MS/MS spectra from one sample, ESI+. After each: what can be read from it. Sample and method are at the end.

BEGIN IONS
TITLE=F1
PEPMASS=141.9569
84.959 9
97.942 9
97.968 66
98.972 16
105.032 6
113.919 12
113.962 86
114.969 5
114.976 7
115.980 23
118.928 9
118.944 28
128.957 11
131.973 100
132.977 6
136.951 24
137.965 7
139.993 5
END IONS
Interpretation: Likely inorganic or metal-containing ion. Confidence 0.80. Retention 12.1 min.

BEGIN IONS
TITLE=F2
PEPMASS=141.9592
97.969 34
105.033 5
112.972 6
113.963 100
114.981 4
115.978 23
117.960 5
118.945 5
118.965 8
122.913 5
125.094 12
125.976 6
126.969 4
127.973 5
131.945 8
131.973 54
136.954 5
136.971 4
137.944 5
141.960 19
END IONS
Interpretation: Likely inorganic or metal-containing ion. Confidence 0.80. Retention 12.0 min.

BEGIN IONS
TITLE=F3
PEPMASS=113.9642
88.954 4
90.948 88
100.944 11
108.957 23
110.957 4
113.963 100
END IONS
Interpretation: Probably not a sample metabolite as such: iron adduct ion, FeC2H4NO+. Confidence 0.96. Retention 12.2 min.

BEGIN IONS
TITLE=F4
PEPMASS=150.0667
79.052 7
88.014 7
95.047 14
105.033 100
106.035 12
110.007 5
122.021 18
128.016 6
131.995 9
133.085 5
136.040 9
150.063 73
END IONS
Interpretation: Best ion formula, uncertain: C7H8N3O+. This scan alone may not settle the call. Retention 13.0 min.

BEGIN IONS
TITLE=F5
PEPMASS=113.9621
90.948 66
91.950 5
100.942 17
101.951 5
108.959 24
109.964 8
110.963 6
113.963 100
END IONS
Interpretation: Likely inorganic or metal-containing ion. This scan alone may not settle the call. Confidence 0.56. Retention 12.5 min.

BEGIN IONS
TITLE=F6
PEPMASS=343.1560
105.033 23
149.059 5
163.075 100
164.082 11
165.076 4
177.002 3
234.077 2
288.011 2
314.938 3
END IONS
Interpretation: Likely Di(propylene glycol) dibenzoate, CC(COCC(C)OC(=O)c1ccccc1)OC(=O)c1ccccc1 (C20H22O5, [M+H]+). This scan alone may not settle the call. Confidence 0.74. Retention 12.7 min.
Structure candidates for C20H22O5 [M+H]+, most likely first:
Di(propylene glycol) dibenzoate, CC(COCC(C)OC(=O)c1ccccc1)OC(=O)c1ccccc1: 74%
2-(2-benzoyloxypropoxy)propyl benzoate, CC(COC(=O)c1ccccc1)OCC(C)OC(=O)c1ccccc1: 4%
something else: 22%
Peak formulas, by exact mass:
105.033 C7H5O+ benzoyl
149.059 C9H9O2+
163.075 C10H11O2+
164.082 C10H12O2+•

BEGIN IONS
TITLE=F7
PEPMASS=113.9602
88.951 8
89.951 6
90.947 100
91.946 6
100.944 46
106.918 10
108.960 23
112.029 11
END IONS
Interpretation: Likely inorganic or metal-containing ion. Confidence 0.80. Retention 12.3 min.

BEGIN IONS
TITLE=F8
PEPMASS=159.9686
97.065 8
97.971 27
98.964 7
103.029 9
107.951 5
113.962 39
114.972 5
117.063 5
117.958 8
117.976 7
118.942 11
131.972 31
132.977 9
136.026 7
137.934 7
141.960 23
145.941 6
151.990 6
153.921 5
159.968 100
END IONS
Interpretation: Likely inorganic or metal-containing ion. Confidence 0.65. Retention 12.1 min.

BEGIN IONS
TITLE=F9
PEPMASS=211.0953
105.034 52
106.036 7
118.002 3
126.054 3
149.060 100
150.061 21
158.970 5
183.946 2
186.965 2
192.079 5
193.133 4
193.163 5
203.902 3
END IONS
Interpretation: Likely 2-(2-Hydroxyethoxy)ethyl benzoate, O=C(OCCOCCO)c1ccccc1 (C11H14O4, [M+H]+). Likely class: Benzene and substituted derivatives. This scan alone may not settle the call. Confidence 0.75. Retention 12.7 min.
Structure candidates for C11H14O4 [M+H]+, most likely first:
2-(2-Hydroxyethoxy)ethyl benzoate, O=C(OCCOCCO)c1ccccc1: 75%
something else: 25%
Peak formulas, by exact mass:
105.034 C7H5O+ benzoyl
149.060 C9H9O2+

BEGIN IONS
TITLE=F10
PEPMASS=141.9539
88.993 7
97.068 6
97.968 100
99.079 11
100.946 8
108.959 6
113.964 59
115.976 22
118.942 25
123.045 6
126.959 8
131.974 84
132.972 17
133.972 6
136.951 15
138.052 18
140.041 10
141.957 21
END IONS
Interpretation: Likely inorganic or metal-containing ion. Confidence 0.80. Retention 12.2 min.

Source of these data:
Sample origin: Homo sapiens
Mass spectrometer: maXis
Run details: material: feces
Dataset: Danone fermentation study
